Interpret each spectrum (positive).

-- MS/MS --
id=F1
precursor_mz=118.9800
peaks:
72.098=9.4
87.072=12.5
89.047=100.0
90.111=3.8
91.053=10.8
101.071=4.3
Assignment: Likely inorganic or metal-containing ion. A better scan would help confirm this. Estimated probability 0.78. tR 9.4 min.

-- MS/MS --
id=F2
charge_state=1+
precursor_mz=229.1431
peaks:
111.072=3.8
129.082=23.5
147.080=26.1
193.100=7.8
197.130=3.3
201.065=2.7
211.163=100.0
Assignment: Best ion formula, uncertain: C12H21O4+. A better scan would help confirm this. Much of the strong signal is not assigned to this ion. tR 9.4 min.

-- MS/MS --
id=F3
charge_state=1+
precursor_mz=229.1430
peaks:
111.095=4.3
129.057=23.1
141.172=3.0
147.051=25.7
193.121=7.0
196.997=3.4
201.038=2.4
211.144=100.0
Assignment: Best ion formula, uncertain: C12H21O4+. A better scan would help confirm this. Much of the strong signal is not assigned to this ion. tR 9.4 min.

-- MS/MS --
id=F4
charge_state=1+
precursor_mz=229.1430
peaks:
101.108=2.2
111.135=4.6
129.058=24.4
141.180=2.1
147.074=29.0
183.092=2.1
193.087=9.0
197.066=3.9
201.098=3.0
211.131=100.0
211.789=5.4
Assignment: C12H21O4+; most likely C12H20O4 as [M+H]+. No structure assigned. Estimated probability 0.77. tR 9.3 min.
Peak assignments: 211.131 C12H19O3+ (loss of H2O)

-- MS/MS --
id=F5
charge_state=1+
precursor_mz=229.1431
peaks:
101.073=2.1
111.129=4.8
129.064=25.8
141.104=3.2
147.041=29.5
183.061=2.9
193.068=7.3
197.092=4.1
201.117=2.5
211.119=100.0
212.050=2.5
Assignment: Best ion formula, uncertain: C12H21O4+. A better scan would help confirm this. Much of the strong signal is not assigned to this ion. tR 9.4 min.

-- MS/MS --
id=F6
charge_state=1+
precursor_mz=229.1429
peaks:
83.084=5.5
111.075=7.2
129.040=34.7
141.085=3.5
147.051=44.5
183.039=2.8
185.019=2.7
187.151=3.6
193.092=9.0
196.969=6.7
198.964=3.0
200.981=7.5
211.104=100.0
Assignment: Best ion formula, uncertain: C12H21O4+. A better scan would help confirm this. Much of the strong signal is not assigned to this ion. tR 9.3 min.

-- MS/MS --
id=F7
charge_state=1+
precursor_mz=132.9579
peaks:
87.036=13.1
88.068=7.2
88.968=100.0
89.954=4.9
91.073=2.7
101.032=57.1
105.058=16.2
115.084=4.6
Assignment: Likely inorganic or metal-containing ion. A better scan would help confirm this. Estimated probability 0.66. tR 9.4 min.

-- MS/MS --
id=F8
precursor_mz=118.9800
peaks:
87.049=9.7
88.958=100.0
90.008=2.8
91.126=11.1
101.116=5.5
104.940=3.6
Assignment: Likely inorganic or metal-containing ion. A better scan would help confirm this. Estimated probability 0.78. tR 9.4 min.

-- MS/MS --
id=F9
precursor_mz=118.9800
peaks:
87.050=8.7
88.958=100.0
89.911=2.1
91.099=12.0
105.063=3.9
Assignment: Likely inorganic or metal-containing ion. A better scan would help confirm this. Estimated probability 0.78. tR 9.4 min.

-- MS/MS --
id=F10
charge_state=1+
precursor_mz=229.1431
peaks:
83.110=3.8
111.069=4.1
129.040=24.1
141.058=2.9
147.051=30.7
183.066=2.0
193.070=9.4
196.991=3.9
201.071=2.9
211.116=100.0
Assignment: Best ion formula, uncertain: C12H21O4+. A better scan would help confirm this. Much of the strong signal is not assigned to this ion. tR 9.4 min.

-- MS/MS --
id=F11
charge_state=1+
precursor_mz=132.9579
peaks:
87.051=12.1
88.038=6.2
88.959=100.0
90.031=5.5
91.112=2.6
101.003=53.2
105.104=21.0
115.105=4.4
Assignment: Likely inorganic or metal-containing ion. A better scan would help confirm this. Estimated probability 0.78. tR 9.4 min.

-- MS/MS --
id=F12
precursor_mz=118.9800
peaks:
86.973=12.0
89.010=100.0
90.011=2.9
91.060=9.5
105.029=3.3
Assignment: Likely inorganic or metal-containing ion. A better scan would help confirm this. Estimated probability 0.78. tR 9.4 min.

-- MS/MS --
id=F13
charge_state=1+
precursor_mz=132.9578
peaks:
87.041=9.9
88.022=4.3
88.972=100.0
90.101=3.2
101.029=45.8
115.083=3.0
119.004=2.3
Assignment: Likely inorganic or metal-containing ion. A better scan would help confirm this. Estimated probability 0.69. tR 9.3 min.

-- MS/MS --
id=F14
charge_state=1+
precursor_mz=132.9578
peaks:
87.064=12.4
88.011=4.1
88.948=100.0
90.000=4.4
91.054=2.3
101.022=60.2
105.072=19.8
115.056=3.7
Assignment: Likely inorganic or metal-containing ion. A better scan would help confirm this. Estimated probability 0.69. tR 9.3 min.

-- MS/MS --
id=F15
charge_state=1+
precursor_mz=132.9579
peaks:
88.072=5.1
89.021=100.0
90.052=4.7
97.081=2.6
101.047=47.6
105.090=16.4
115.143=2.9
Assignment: Likely inorganic or metal-containing ion. A better scan would help confirm this. Estimated probability 0.69. tR 9.3 min.

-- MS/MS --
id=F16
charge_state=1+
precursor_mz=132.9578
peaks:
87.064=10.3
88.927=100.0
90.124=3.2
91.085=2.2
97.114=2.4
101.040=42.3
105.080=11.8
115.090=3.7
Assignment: Likely inorganic or metal-containing ion. A better scan would help confirm this. Estimated probability 0.67. tR 9.3 min.

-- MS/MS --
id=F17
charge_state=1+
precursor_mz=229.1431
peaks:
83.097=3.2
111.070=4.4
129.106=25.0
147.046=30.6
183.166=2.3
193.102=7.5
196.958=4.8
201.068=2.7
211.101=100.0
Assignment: Best ion formula, uncertain: C12H21O4+. A better scan would help confirm this. Much of the strong signal is not assigned to this ion. tR 9.5 min.

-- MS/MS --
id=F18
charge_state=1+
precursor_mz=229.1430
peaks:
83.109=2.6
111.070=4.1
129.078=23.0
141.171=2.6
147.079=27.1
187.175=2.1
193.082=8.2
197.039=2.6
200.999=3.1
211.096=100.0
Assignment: Best ion formula, uncertain: C12H21O4+. A better scan would help confirm this. Much of the strong signal is not assigned to this ion. tR 9.3 min.

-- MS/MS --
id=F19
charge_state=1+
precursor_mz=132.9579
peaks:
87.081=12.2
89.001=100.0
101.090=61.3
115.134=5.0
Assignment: Likely inorganic or metal-containing ion. A better scan would help confirm this. Estimated probability 0.66. tR 9.3 min.

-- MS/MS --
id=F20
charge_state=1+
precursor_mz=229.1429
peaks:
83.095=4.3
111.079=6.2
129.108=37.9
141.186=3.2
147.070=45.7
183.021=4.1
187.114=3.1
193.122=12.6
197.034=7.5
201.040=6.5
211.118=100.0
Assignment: Best ion formula, uncertain: C12H21O4+. A better scan would help confirm this. Much of the strong signal is not assigned to this ion. tR 9.3 min.

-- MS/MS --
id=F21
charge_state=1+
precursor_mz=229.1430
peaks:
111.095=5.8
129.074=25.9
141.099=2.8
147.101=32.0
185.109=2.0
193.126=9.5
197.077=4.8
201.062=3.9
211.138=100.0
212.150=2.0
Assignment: Best ion formula, uncertain: C12H21O4+. A better scan would help confirm this. Much of the strong signal is not assigned to this ion. tR 9.3 min.

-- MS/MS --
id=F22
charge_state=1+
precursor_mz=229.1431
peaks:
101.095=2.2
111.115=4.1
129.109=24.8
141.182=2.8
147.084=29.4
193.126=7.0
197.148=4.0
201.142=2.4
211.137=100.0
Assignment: Best ion formula, uncertain: C12H21O4+. A better scan would help confirm this. Much of the strong signal is not assigned to this ion. tR 9.4 min.

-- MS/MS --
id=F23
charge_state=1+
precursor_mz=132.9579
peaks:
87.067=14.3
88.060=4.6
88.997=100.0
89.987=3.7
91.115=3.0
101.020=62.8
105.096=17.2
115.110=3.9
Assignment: Likely inorganic or metal-containing ion. A better scan would help confirm this. Estimated probability 0.78. tR 9.4 min.

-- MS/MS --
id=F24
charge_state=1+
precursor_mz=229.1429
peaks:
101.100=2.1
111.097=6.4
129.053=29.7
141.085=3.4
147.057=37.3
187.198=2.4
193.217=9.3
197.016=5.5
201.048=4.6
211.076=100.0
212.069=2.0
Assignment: Ion formula C12H21O4+; adduct and structure open. A better scan would help confirm this. Much of the strong signal is not assigned to this ion. tR 9.3 min.

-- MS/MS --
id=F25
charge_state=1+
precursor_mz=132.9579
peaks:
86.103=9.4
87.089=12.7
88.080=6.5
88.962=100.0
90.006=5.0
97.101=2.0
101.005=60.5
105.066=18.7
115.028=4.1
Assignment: Likely inorganic or metal-containing ion. A better scan would help confirm this. Estimated probability 0.78. tR 9.4 min.

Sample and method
Organism or sample type: Homo sapiens
Instrument: LTQ Orbitrap Velos (Thermo Scientific)
Sample: material: maternal plasma
Project: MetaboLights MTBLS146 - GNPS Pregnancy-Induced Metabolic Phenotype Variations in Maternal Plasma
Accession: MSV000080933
